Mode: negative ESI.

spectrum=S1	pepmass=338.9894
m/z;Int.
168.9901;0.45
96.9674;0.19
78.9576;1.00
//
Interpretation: Ion formula C6H13O12P2-; adduct and structure open. A better scan would help confirm this. Retention time: 465 s.

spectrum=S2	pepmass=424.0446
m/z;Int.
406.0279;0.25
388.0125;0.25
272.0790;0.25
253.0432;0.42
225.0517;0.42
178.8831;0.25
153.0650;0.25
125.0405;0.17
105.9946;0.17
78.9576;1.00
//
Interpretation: Best ion formula, uncertain: C11H16N5O9P2-. A better scan would help confirm this. Retention time: 465 s.

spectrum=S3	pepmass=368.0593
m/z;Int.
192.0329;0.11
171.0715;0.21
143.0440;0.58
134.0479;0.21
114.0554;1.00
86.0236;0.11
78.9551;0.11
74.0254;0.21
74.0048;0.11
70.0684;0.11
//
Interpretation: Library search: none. No confident formula. By mass alone: 114.0554 C5H8NO2-, 86.0236 C3H4NO2-, 74.0254 C2H4NO2-. Retention time: 465 s.

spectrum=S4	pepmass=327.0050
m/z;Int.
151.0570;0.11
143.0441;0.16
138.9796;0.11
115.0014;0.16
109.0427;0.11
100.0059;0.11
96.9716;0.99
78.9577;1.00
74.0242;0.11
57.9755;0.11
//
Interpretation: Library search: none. No confident formula. By mass alone: 74.0242 C2H4NO2-. Retention time: 466 s.

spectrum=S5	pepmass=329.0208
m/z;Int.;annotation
185.0566;0.17;C7H9N2O4- loss of CH5O4PS
167.0432;0.05;
123.0562;0.10;C6H7N2O-
96.9702;1.00;H2O4P-
78.9577;0.35;
//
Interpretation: Likely formula C8H15N2O8PS ([M-H]-, ion C8H14N2O8PS-). Likely class: Carboxylic acids and derivatives. Retention time: 466 s.
Possible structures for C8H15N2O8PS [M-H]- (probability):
  O=C(O)CNC(=O)C(CS)NC(=O)CCOP(=O)(O)O (in silico): 0.16
  not listed: 0.84

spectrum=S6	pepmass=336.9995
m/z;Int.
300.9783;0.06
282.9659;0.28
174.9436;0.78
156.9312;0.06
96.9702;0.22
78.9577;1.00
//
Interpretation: Reads as inorganic or metal-containing ion. Retention time: 466 s.

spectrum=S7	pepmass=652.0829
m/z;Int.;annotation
652.0812;1.00;C19H24N7O15P2- precursor
634.0623;0.09;
554.0999;0.11;
384.9796;0.09;
346.0592;0.09;
323.0247;0.54;
259.0194;0.07;
211.0033;0.09;
96.9702;0.17;H2O4P-
78.9589;0.09;O3P-
//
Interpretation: Best ion formula, uncertain: C19H24N7O15P2-. Retention time: 466 s.

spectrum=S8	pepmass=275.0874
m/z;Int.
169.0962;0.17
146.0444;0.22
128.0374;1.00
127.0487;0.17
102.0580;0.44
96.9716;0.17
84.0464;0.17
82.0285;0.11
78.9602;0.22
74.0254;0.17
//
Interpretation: Ion formula C10H15N2O7-; adduct and structure open. A better scan would help confirm this. Retention time: 467 s.

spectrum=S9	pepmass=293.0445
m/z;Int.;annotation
177.0294;0.38;C8H5N2O3- loss of CH8O4S
148.9934;0.38;
146.0461;0.26;C5H8NO4- loss of C4H5NO3S
143.0475;1.00;
127.0535;0.26;
115.0029;0.98;C4H3O4- loss of C5H10N2O3S
99.0569;0.64;C4H7N2O- loss of C5H6O6S
78.9589;0.26;
71.0138;0.64;C3H3O2-
58.0301;0.38;C2H4NO-
//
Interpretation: Ion formula C9H13N2O7S-; adduct and structure open. Likely class: Carboxylic acids and derivatives. Retention time: 467 s.

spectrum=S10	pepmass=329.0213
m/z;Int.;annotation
185.0604;0.15;
167.0487;0.10;
153.0686;0.09;C5H14O3P- loss of C3N2O5S
123.0593;0.16;C3H11N2OS-
100.0045;0.11;C3H2NO3-
96.9702;1.00;H2O4P-
78.9602;0.53;
//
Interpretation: Likely formula C8H15N2O8PS ([M-H]-, ion C8H14N2O8PS-). Likely class: Carboxylic acids and derivatives. Retention time: 467 s.
Possible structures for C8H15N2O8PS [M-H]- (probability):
  O=C(O)CNC(=O)C(CS)NC(=O)CCOP(=O)(O)O (in silico): 0.16
  not listed: 0.84

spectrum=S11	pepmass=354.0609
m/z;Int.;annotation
225.0140;0.35;C8H5N2O6- loss of C2H11NO3S
210.0878;0.35;C9H12N3O3- loss of CH4O6S
179.0449;0.35;C8H7N2O3- loss of C2H9NO6S
166.1056;0.35;
143.0492;1.00;
99.0555;0.47;C4H7N2O-
96.9675;0.23;
80.9668;0.88;
78.9577;0.58;
74.0242;0.23;C2H4NO2-
//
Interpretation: Best ion formula, uncertain: C10H16N3O9S-. Retention time: 467 s.
Possible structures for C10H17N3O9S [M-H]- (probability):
  Glutathionesulfonic acid, NC(CCC(=O)NC(CS(=O)(=O)O)C(=O)NCC(=O)O)C(=O)O: 0.20
  NC(CCC(=O)NC(COOOS)C(=O)NCC(=O)O)C(=O)O: 0.04
  not listed: 0.76

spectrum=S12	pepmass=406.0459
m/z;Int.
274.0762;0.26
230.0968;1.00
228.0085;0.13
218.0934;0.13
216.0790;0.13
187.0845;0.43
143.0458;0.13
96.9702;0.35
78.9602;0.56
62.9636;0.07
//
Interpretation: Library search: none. No confident formula. By mass alone: 143.0458 C5H7N2O3-. Retention time: 467 s.

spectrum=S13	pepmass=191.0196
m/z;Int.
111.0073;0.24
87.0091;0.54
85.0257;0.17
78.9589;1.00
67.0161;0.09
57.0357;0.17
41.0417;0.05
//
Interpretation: Likely Citric acid, O=C(O)CC(O)(CC(=O)O)C(=O)O (C6H8O7, [M-H]-). Much of the strong signal is not assigned to this ion. Retention time: 468 s.

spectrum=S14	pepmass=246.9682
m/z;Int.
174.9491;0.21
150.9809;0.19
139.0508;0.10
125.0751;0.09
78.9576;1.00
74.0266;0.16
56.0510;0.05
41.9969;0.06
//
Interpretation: Best ion formula, uncertain: C4H8O8PS-. The spectrum may be mixed. Retention time: 468 s.

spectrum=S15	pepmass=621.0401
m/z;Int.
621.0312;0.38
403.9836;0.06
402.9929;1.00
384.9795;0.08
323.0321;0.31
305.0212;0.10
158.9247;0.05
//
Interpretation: Likely formula C17H24N2O19P2 ([M-H]-, ion C17H23N2O19P2-). Likely class: Pyrimidine nucleotides. Retention time: 468 s.
Possible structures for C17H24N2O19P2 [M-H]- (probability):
  CC(=O)OC1C(O)C(OP(=O)(O)OP(=O)(O)OCC2OC(n3ccc(=O)[nH]c3=O)C(O)C2O)OC(C(=O)O)C1O (in silico): 0.11
  CC(=O)OC1C(C(=O)O)OC(OP(=O)(O)OP(=O)(O)OCC2OC(n3ccc(=O)[nH]c3=O)C(O)C2O)C(O)C1O (in silico): 0.05
  CC(=O)OC1C(OP(=O)(O)OP(=O)(O)OCC2OC(n3ccc(=O)[nH]c3=O)C(O)C2O)OC(C(=O)O)C(O)C1O (in silico): 0.03
  not listed: 0.81

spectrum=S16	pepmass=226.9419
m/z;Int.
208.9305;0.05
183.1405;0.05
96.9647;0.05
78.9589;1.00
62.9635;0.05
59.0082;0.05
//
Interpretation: Reads as inorganic or metal-containing ion. Retention time: 468 s.

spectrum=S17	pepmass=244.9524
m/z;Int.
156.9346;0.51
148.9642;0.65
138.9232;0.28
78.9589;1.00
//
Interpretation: Reads as inorganic or metal-containing ion. Retention time: 468 s.

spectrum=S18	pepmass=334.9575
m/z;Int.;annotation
166.9742;0.11;C3H4O6P- loss of C3H5O6P
78.9589;1.00;O3P-
//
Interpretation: Best ion formula, uncertain: C6H9O12P2-. Retention time: 468 s.
Possible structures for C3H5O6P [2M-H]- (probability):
  Phosphoenolpyruvate, C=C(OP(=O)(O)O)C(=O)O: 0.28
  O=P12OC(CO)C(O)(O1)O2: 0.05
  (1-hydroxy-3-oxoprop-1-en-2-yl) dihydrogen phosphate, O=CC(=CO)OP(=O)(O)O: 0.04
  CC1(O)OP2(=O)OC1(O)O2: 0.03
  not listed: 0.60

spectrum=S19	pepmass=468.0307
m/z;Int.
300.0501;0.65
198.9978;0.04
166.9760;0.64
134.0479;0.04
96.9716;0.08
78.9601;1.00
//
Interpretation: Reads as inorganic or metal-containing ion. Retention time: 468 s.

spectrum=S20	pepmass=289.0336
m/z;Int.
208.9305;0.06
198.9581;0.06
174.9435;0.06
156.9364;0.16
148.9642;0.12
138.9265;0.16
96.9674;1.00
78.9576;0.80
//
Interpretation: Ion formula C7H14O10P-; adduct and structure open. Much of the strong signal is not assigned to this ion. Retention time: 469 s.

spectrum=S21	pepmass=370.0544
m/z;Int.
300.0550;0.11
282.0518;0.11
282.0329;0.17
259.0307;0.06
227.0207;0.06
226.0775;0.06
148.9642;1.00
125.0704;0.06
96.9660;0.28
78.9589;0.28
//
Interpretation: Reads as inorganic or metal-containing ion. Retention time: 469 s.

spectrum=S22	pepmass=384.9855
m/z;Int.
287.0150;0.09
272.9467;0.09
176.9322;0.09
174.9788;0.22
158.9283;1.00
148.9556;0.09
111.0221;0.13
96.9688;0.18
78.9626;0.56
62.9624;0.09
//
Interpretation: Likely formula C9H12N2O11P2 ([M-H]-, ion C9H11N2O11P2-). Much of the strong signal is not assigned to this ion. Retention time: 469 s.

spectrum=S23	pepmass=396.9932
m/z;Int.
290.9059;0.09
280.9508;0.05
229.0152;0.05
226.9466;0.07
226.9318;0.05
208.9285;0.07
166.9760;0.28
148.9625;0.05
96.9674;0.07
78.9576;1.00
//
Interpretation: Reads as inorganic or metal-containing ion. Retention time: 469 s.

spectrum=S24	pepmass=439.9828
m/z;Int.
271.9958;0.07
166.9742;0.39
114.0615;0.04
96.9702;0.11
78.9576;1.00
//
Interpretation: Reads as inorganic or metal-containing ion. Retention time: 469 s.

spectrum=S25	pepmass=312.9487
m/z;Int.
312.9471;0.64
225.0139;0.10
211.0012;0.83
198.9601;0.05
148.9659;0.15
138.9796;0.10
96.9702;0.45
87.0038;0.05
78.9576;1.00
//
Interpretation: Reads as inorganic or metal-containing ion. Retention time: 470 s.

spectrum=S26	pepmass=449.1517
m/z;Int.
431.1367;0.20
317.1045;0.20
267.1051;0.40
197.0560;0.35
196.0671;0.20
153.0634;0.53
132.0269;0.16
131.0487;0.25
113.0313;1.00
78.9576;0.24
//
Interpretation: Ion formula C16H25N4O11-; adduct and structure open. A better scan would help confirm this. Retention time: 470 s.

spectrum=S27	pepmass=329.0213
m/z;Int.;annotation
185.0567;0.13;C7H9N2O4- loss of CH5O4PS
167.0451;0.05;C7H7N2O3- loss of CH7O5PS
153.0704;0.04;
123.0562;0.09;C6H7N2O-
109.0427;0.16;
100.0031;0.07;C3H2NO3-
96.9689;1.00;H2O4P-
78.9589;0.57;O3P-
//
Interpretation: Likely formula C8H15N2O8PS ([M-H]-, ion C8H14N2O8PS-). Likely class: Carboxylic acids and derivatives. Retention time: 471 s.
Possible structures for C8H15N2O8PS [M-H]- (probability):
  O=C(O)CNC(=O)C(CS)NC(=O)CCOP(=O)(O)O (in silico): 0.16
  not listed: 0.84

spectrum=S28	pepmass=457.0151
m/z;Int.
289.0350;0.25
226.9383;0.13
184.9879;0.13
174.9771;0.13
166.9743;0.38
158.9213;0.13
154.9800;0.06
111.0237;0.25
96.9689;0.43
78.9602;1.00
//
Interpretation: Reads as inorganic or metal-containing ion. The spectrum may be mixed. Retention time: 471 s.

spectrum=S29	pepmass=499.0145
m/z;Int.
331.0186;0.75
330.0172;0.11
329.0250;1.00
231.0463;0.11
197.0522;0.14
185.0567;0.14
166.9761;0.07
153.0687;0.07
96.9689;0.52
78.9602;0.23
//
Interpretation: Reads as inorganic or metal-containing ion. A better scan would help confirm this. Retention time: 471 s.

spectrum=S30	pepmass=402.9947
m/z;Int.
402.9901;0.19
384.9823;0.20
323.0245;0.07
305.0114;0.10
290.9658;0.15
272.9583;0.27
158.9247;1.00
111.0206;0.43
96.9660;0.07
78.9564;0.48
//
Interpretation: Ion formula C9H13N2O12P2-; adduct and structure open. Much of the strong signal is not assigned to this ion. Retention time: 472 s.

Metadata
Species: Homo sapiens
Instrument: ABI Sciex 6600 TripleTOF
Material: Cultured cells
Strain: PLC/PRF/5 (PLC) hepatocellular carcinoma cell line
Genotype: circLARP2 knockout
This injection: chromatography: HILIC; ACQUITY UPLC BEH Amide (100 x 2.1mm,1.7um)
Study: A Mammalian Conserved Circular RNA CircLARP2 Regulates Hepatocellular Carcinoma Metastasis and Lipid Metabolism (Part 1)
